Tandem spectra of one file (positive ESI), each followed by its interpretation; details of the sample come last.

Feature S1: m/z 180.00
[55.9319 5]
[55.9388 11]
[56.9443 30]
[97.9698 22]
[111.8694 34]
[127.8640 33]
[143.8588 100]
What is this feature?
Likely inorganic or metal-containing ion. Confidence 0.80. Retention time: 19.7 min.

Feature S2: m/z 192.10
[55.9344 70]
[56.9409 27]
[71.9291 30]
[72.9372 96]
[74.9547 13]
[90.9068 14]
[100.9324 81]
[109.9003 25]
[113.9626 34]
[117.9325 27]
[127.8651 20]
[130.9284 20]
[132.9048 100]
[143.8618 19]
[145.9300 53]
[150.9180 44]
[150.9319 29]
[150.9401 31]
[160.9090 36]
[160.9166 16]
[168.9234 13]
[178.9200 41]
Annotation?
Likely inorganic or metal-containing ion. Confidence 0.80. Retention time: 19.8 min.

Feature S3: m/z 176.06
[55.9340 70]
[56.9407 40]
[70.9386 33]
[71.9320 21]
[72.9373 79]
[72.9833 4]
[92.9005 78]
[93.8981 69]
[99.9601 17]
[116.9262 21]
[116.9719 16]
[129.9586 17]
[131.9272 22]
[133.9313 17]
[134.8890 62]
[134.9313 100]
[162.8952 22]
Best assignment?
Likely inorganic or metal-containing ion. Confidence 0.80. Retention time: 19.8 min.

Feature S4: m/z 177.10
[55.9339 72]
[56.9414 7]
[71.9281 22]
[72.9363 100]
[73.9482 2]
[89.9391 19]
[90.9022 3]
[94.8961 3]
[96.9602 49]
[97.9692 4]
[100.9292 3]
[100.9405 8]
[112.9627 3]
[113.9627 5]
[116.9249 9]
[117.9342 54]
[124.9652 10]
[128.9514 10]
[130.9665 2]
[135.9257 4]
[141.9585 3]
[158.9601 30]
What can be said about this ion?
Likely inorganic or metal-containing ion. Confidence 0.80. Retention time: 19.8 min.

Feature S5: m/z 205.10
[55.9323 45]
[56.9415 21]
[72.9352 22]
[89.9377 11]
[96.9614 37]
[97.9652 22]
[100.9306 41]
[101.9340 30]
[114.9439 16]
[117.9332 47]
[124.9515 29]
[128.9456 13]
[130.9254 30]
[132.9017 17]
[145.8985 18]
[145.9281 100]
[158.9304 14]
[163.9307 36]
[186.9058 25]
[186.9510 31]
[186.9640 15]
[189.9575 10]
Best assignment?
Likely inorganic or metal-containing ion. This scan alone may not settle the call. Confidence 0.78. Retention time: 19.8 min.

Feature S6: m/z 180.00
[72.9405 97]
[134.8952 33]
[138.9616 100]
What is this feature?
Likely inorganic or metal-containing ion. This scan alone may not settle the call. Confidence 0.78. Retention time: 19.8 min.

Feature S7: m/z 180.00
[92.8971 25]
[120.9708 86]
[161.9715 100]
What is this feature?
Likely inorganic or metal-containing ion. This scan alone may not settle the call. Confidence 0.78. Retention time: 20.0 min.

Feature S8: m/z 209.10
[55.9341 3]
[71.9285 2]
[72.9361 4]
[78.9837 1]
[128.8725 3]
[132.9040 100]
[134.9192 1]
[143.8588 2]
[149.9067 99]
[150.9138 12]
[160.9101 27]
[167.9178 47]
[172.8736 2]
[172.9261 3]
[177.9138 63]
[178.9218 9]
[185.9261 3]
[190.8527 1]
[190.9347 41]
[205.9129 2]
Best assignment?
Likely inorganic or metal-containing ion. Confidence 0.80. Retention time: 20.0 min.

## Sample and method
Source: Mus musculus
Instrument: ABI Sciex 5600 TripleTOF
Material: serum
Genotype: wild type
Treatment: untreated control
This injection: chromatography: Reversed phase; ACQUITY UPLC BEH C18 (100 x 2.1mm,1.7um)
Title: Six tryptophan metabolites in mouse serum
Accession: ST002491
